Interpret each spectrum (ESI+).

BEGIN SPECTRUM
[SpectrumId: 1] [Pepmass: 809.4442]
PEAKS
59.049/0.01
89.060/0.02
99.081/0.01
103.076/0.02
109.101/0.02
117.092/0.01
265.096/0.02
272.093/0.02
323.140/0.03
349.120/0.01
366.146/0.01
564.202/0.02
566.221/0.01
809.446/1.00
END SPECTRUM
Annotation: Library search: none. No confident formula. Small ions: 109.101 C8H13+, 103.076 C5H11O2+, 99.081 C6H11O+, 89.060 C4H9O2+, 59.049 C3H7O+. RT 24.1 min.

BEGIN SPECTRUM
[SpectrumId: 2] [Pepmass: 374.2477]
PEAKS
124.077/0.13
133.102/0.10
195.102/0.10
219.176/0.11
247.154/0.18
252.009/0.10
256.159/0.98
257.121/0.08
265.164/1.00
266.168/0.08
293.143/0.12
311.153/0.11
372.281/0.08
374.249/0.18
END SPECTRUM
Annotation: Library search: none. No confident formula. Small ions: 133.102 C10H13+. RT 23.8 min.

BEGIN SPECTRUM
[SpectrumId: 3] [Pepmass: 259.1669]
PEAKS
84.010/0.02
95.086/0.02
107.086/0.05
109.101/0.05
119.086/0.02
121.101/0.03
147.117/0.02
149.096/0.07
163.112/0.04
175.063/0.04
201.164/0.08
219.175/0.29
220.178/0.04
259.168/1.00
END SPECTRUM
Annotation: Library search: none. No confident formula. Small ions: 149.096 C10H13O+, 147.117 C11H15+, 121.101 C9H13+, 119.086 C9H11+, 109.101 C8H13+, 107.086 C8H11+, 95.086 C7H11+. RT 23.8 min.

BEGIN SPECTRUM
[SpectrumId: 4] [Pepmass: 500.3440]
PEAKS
59.049/0.69 [C3H7O+]
81.031/0.67
89.060/0.25 [C4H9O2+]
103.076/0.80 [C5H11O2+]
115.075/0.17 [C6H11O2+]
117.091/1.00 [C6H13O2+]
161.118/0.24 [C8H17O3+]
175.133/0.16 [C9H19O3+]
219.160/0.27 [C11H23O4+]
233.176/0.17 [C12H25O4+]
267.158/0.15
313.199/0.17
357.227/0.16
375.237/0.15
END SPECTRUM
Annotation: Ion formula probably C23H50NO10+. This spectrum alone may not be enough to confirm it. Confidence 0.64. RT 24.2 min.

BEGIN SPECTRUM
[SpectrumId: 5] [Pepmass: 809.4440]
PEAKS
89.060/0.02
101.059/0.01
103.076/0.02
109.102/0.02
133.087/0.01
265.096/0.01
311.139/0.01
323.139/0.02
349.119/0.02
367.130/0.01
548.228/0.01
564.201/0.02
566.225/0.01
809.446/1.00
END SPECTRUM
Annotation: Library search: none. No confident formula. Small ions: 133.087 C6H13O3+, 109.102 C8H13+, 103.076 C5H11O2+, 101.059 C5H9O2+, 89.060 C4H9O2+. RT 24.1 min.

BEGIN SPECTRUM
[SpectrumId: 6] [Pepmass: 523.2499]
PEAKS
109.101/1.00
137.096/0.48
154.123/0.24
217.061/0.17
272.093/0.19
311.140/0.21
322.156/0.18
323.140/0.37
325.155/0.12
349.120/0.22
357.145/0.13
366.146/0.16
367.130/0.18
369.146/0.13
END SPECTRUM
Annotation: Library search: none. No confident formula. Small ions: 154.123 C9H16NO+, 137.096 C9H13O+, 109.101 C8H13+. RT 23.3 min.

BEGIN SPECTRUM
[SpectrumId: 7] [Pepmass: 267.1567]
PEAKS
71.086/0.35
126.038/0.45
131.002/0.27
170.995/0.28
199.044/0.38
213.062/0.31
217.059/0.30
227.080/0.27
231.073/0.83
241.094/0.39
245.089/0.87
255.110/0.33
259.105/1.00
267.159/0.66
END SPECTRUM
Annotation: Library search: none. No confident formula. Small ions: 71.086 C5H11+. RT 24.0 min.

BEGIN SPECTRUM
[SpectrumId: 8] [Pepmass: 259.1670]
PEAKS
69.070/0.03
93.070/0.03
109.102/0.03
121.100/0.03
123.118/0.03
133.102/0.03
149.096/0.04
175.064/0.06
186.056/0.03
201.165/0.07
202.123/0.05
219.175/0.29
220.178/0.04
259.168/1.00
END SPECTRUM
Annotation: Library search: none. No confident formula. Small ions: 149.096 C10H13O+, 133.102 C10H13+, 109.102 C8H13+, 93.070 C7H9+, 69.070 C5H9+. RT 23.7 min.

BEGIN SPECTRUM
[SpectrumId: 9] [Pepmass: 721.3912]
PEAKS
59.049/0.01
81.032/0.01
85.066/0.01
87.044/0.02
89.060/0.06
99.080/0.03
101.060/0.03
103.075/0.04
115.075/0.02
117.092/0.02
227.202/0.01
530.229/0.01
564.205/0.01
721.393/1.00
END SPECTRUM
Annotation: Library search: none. Tentative formulas, best first: C40H58NaO10+, score 0.10. Small ions: 117.092 C6H13O2+, 115.075 C6H11O2+, 103.075 C5H11O2+, 101.060 C5H9O2+, 99.080 C6H11O+, 89.060 C4H9O2+, 87.044 C4H7O2+, 85.066 C5H9O+, 59.049 C3H7O+. RT 24.2 min.

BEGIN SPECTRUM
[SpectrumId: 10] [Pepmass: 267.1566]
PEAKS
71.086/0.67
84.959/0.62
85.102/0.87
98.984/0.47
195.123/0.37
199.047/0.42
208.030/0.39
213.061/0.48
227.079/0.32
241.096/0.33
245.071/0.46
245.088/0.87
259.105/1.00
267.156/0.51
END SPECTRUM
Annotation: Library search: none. No confident formula. Small ions: 71.086 C5H11+. RT 24.1 min.

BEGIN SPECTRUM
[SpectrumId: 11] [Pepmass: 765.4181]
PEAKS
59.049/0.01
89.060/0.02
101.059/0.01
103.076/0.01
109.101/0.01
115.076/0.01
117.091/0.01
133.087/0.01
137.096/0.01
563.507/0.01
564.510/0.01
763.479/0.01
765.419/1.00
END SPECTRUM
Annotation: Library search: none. No confident formula. Small ions: 133.087 C6H13O3+, 117.091 C6H13O2+, 115.076 C6H11O2+, 109.101 C8H13+, 103.076 C5H11O2+, 89.060 C4H9O2+, 59.049 C3H7O+. RT 24.2 min.

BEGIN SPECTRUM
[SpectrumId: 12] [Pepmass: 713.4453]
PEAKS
59.049/0.01 [C3H7O+]
73.065/0.01 [C4H9O+]
87.044/0.01 [C4H7O2+]
87.080/0.01 [C5H11O+]
89.060/0.02 [C4H9O2+]
101.060/0.01 [C5H9O2+]
101.096/0.01 [C6H13O+]
103.075/0.01 [C5H11O2+]
109.101/0.01 [C8H13+]
115.076/0.01 [C6H11O2+]
117.091/0.01 [C6H13O2+]
131.107/0.01 [C7H15O2+]
564.203/0.01
713.446/1.00 [C36H66NaO12+ (precursor)]
END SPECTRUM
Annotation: Ion C36H66NaO12+, likely [M+Na]+ of C36H66O12; structure open. This ion alone may not settle the call. Confidence 0.74. RT 23.4 min.

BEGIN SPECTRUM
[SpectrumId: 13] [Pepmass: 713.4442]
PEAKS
73.065/0.01 [C4H9O+]
89.060/0.02 [C4H9O2+]
103.075/0.01 [C5H11O2+]
109.102/0.01 [C8H13+]
115.075/0.01 [C6H11O2+]
117.091/0.01 [C6H13O2+]
133.087/0.01 [C6H13O3+]
575.501/0.01
713.446/1.00 [C36H66NaO12+ (precursor)]
END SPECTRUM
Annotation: Ion C36H66NaO12+, likely [M+Na]+ of C36H66O12; structure open. This ion alone may not settle the call. Confidence 0.81. RT 23.3 min.

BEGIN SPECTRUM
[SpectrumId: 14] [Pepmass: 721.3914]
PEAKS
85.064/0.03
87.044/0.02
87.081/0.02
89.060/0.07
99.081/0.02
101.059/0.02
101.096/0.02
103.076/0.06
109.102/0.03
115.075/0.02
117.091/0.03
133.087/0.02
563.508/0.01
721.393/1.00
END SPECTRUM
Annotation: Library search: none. Tentative formulas, best first: C40H58NaO10+, score 0.27. Small ions: 117.091 C6H13O2+, 115.075 C6H11O2+, 109.102 C8H13+, 103.076 C5H11O2+, 101.096 C6H13O+, 99.081 C6H11O+, 89.060 C4H9O2+, 87.044 C4H7O2+. RT 24.2 min.

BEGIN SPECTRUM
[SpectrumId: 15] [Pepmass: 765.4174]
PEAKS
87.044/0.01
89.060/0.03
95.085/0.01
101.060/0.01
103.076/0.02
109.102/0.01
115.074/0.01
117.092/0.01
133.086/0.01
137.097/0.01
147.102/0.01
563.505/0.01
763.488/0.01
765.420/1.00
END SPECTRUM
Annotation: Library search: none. No confident formula. Small ions: 147.102 C7H15O3+, 137.097 C9H13O+, 133.086 C6H13O3+, 109.102 C8H13+, 103.076 C5H11O2+, 101.060 C5H9O2+, 95.085 C7H11+, 89.060 C4H9O2+, 87.044 C4H7O2+. RT 24.2 min.

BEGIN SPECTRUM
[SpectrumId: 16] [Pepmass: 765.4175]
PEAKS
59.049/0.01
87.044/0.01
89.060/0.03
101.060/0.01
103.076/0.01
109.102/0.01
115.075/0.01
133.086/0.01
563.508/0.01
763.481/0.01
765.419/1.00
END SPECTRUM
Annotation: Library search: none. No confident formula. Small ions: 115.075 C6H11O2+, 103.076 C5H11O2+, 101.060 C5H9O2+, 89.060 C4H9O2+, 87.044 C4H7O2+, 59.049 C3H7O+. RT 24.2 min.

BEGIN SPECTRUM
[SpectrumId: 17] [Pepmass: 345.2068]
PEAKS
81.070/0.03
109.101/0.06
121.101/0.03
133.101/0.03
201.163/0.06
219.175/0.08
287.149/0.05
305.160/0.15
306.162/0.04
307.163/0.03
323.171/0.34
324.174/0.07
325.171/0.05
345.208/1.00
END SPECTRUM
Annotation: Ion formula probably C16H34NaO4S+. This ion alone may not settle the call. RT 23.9 min.

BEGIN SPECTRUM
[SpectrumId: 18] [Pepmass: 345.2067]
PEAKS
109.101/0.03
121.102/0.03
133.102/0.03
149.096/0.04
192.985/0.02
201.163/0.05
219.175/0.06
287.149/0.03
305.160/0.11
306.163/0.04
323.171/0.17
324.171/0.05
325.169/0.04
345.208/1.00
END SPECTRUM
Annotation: Composition C16H34NaO4S+; not identified further. This ion alone may not settle the call. RT 23.9 min.

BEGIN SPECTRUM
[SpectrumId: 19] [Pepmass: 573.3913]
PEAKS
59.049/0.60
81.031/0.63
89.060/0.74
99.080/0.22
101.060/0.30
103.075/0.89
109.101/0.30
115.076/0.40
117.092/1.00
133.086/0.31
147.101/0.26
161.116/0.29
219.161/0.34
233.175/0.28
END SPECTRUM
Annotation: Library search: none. No confident formula. Small ions: 133.086 C6H13O3+, 117.092 C6H13O2+, 115.076 C6H11O2+, 109.101 C8H13+, 103.075 C5H11O2+, 101.060 C5H9O2+, 99.080 C6H11O+, 89.060 C4H9O2+, 59.049 C3H7O+. RT 24.3 min.

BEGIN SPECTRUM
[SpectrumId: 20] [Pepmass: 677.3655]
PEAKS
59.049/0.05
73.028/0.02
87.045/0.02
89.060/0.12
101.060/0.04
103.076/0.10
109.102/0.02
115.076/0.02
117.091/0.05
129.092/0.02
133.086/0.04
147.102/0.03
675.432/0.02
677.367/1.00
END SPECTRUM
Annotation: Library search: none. Tentative formulas, best first: C38H54NaO9+, score 0.13. Small ions: 147.102 C7H15O3+, 133.086 C6H13O3+, 117.091 C6H13O2+, 115.076 C6H11O2+, 109.102 C8H13+, 103.076 C5H11O2+, 101.060 C5H9O2+, 89.060 C4H9O2+, 73.028 C3H5O2+, 59.049 C3H7O+. RT 24.3 min.

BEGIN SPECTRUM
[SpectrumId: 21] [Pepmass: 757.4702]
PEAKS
89.060/0.02 [C4H9O2+]
101.060/0.01 [C5H9O2+]
103.075/0.01 [C5H11O2+]
117.092/0.01 [C6H13O2+]
133.086/0.01 [C6H13O3+]
548.209/0.01
566.220/0.01
757.472/1.00 [C38H70NaO13+ (precursor)]
END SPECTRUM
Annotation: Ion C38H70NaO13+, likely [M+Na]+ of C38H70O13; structure open. This ion alone may not settle the call. Confidence 0.81. RT 23.2 min.

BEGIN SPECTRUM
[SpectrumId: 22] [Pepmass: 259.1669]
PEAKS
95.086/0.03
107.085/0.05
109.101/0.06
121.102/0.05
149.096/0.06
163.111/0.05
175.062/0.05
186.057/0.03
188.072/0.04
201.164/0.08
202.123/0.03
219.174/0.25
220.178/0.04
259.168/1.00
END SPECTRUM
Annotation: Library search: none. No confident formula. Small ions: 149.096 C10H13O+, 121.102 C9H13+, 109.101 C8H13+, 107.085 C8H11+, 95.086 C7H11+. RT 23.7 min.

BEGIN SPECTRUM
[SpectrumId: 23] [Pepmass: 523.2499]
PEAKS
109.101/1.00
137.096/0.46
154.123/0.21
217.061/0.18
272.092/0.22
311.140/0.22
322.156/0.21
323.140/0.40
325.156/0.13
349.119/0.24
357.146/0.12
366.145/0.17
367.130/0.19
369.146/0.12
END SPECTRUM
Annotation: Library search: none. No confident formula. Small ions: 154.123 C9H16NO+, 137.096 C9H13O+, 109.101 C8H13+. RT 23.3 min.

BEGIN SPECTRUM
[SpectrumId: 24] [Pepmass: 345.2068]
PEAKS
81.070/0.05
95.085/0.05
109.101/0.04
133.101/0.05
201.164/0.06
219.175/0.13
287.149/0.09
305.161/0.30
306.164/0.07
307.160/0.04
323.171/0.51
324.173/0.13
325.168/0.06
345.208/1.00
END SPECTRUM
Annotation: Composition C16H34NaO4S+; not identified further. This ion alone may not settle the call. RT 23.8 min.

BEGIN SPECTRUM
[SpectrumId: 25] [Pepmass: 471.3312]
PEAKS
59.049/0.11 [C3H7O+]
89.060/1.00
101.060/0.11 [C5H9O2+]
103.076/0.15 [C5H11O2+]
115.076/0.24 [C6H11O2+]
121.065/0.45 [C8H9O+]
133.086/0.29
165.091/0.13 [C10H13O2+]
209.117/0.11 [C12H17O3+]
233.190/0.54 [C16H25O+]
277.217/0.25 [C18H29O2+]
313.150/0.10
405.162/0.14
471.328/0.20 [C26H47O7+ (precursor)]
END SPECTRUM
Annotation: [M+H]+ of C26H46O7; best candidate, uncertain: CC(C)(C)CC(C)(C)c1ccc(OCCOCCOCCOCCOCCOCCO)cc1. Confidence 0.51. RT 24.0 min.
Candidates for C26H46O7 [M+H]+, with the chance of each: CC(C)(C)CC(C)(C)c1ccc(OCCOCCOCCOCCOCCOCCO)cc1 51%; CCCCCCCCc1ccc(OCCOCCOCCOCCOCCOCCO)cc1 9%; something else 40%

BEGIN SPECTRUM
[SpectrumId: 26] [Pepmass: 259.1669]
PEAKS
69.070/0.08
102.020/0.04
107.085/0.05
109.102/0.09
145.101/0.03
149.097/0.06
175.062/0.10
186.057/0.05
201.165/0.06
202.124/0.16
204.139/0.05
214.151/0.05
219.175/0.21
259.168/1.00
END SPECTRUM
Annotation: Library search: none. No confident formula. Small ions: 109.102 C8H13+, 69.070 C5H9+. RT 23.7 min.

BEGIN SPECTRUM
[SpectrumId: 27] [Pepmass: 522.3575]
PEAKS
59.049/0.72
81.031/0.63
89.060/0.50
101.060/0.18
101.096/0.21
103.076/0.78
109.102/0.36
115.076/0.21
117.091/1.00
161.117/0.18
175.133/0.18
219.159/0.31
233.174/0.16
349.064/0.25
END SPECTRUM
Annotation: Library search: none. No confident formula. Small ions: 161.117 C8H17O3+, 117.091 C6H13O2+, 115.076 C6H11O2+, 109.102 C8H13+, 103.076 C5H11O2+, 101.096 C6H13O+, 101.060 C5H9O2+, 89.060 C4H9O2+, 59.049 C3H7O+. RT 23.7 min.

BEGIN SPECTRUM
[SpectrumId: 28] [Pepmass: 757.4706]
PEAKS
59.050/0.01 [C3H7O+]
87.044/0.01 [C4H7O2+]
87.080/0.01 [C5H11O+]
89.059/0.02 [C4H9O2+]
99.081/0.01 [C6H11O+]
101.060/0.03 [C5H9O2+]
103.075/0.01 [C5H11O2+]
109.103/0.01
117.092/0.01 [C6H13O2+]
133.086/0.01 [C6H13O3+]
137.098/0.01
255.231/0.01 [C16H31O2+]
566.217/0.01
757.473/1.00 [C38H70NaO13+ (precursor)]
END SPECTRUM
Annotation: Ion C38H70NaO13+, likely [M+Na]+ of C38H70O13; structure open. This ion alone may not settle the call. Confidence 0.82. RT 23.2 min.

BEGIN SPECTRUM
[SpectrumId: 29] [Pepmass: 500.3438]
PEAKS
59.049/0.69 [C3H7O+]
81.031/0.49
89.060/0.37 [C4H9O2+]
99.081/0.17 [C6H11O+]
101.059/0.21 [C5H9O2+]
103.075/0.52 [C5H11O2+]
115.075/0.14 [C6H11O2+]
117.091/1.00 [C6H13O2+]
133.086/0.18 [C6H13O3+]
161.117/0.17 [C8H17O3+]
175.134/0.21 [C9H19O3+]
219.159/0.17 [C11H23O4+]
233.175/0.13 [C12H25O4+]
267.157/0.39
END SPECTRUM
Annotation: Ion formula probably C23H50NO10+. This spectrum alone may not be enough to confirm it. Confidence 0.59. RT 24.0 min.

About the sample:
Species: Streptomyces
Mass spectrometer: maXis
Preparation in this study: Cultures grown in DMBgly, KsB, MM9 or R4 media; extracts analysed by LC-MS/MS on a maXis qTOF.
Strain: SW4
Medium: R4
Title: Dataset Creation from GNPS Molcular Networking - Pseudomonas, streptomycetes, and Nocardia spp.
Tags: paired omics, Pseudomonas, Nocardia, Streptomycetes
Accession: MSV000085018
